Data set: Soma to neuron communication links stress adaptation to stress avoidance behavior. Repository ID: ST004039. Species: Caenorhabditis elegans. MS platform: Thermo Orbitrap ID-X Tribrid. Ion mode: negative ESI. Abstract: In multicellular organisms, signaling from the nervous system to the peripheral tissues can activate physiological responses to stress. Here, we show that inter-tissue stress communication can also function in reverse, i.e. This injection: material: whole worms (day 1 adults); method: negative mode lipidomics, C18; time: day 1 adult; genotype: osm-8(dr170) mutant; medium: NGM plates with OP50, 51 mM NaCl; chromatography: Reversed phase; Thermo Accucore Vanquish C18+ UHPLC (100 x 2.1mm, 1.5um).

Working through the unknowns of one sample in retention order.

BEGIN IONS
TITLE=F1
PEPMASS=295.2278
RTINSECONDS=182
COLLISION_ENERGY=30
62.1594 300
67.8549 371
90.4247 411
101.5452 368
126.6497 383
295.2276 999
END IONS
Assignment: Tentative composition C18H31O3-. This scan alone may not settle the call. The spectrum may be mixed.

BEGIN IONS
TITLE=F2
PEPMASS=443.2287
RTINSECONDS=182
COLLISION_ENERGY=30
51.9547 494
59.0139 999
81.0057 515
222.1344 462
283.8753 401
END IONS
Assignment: Tentative composition C22H35O9-. This ion alone may not settle the call. Some main peaks are unassigned, so the spectrum may be mixed. The spectrum may be mixed.

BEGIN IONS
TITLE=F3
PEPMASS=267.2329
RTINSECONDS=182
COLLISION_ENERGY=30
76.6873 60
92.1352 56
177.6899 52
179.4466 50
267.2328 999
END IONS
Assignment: Tentative composition C17H31O2-. This scan alone may not settle the call.

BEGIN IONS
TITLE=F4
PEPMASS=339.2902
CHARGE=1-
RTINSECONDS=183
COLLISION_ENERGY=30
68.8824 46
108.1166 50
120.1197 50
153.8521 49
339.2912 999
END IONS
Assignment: Tentative composition C21H39O3-.

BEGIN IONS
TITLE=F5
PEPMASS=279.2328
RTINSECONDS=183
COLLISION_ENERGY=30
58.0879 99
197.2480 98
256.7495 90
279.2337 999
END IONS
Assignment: Tentative composition C18H31O2-. This ion alone may not settle the call.

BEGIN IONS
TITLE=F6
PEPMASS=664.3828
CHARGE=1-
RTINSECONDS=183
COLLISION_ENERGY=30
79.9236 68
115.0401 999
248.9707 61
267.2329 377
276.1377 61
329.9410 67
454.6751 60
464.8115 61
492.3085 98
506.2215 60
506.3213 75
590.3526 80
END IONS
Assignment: Likely the lipid PC 22:2;O (C30H56NO9P, [M+CH3COO]-). (p = 0.71)

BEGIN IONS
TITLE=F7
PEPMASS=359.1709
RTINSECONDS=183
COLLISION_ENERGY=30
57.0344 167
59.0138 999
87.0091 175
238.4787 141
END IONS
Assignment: Ion formula C17H27O8-; adduct and structure open. (p = 0.99)

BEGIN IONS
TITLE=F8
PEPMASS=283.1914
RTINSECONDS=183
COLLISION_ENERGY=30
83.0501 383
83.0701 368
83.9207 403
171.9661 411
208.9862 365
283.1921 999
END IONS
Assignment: Ion formula C16H27O4-; adduct and structure open. This scan alone may not settle the call. The spectrum may be mixed.

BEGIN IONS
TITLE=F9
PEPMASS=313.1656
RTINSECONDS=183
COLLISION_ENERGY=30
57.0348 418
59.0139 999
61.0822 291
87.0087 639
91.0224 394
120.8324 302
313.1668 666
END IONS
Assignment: Ion formula C16H25O6-; adduct and structure open. This scan alone may not settle the call. (p = 0.95) The spectrum may be mixed.

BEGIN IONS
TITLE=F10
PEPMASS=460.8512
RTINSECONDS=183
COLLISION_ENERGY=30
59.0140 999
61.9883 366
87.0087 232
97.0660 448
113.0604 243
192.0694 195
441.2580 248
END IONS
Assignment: Formula: undetermined. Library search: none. The spectrum may be mixed.

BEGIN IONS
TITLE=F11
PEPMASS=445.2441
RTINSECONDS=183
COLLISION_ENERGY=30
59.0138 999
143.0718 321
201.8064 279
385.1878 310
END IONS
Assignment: Tentative composition C22H37O9-. (p = 0.72) The spectrum may be mixed.

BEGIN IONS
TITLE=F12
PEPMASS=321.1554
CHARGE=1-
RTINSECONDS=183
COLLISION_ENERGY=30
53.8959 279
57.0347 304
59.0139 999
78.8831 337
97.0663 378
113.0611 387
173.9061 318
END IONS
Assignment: Ion formula C14H25O8-; adduct and structure open. This scan alone may not settle the call. (p = 0.92) The spectrum may be mixed.

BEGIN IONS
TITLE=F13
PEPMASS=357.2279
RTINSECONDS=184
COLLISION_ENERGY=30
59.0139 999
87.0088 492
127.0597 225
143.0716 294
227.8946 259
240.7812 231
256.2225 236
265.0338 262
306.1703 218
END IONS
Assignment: Tentative composition C19H33O6-. This scan alone may not settle the call. (p = 0.73) The spectrum may be mixed.

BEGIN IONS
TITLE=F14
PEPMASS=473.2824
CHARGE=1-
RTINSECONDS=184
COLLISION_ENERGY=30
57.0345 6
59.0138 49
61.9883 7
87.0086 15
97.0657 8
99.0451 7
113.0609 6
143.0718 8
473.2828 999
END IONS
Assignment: Formula: undetermined. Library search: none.

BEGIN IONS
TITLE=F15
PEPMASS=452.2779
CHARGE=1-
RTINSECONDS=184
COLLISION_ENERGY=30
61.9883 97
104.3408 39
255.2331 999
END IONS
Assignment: C21H43NO7P-; most likely C21H44NO7P as [M-H]-. No structure assigned. Likely class: Glycerophospholipids. (p = 0.91)

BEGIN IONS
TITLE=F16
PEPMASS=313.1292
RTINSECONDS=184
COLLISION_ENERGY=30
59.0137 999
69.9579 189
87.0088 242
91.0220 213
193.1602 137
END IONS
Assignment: Tentative composition C15H21O7-. This scan alone may not settle the call. (p = 0.75) The spectrum may be mixed.
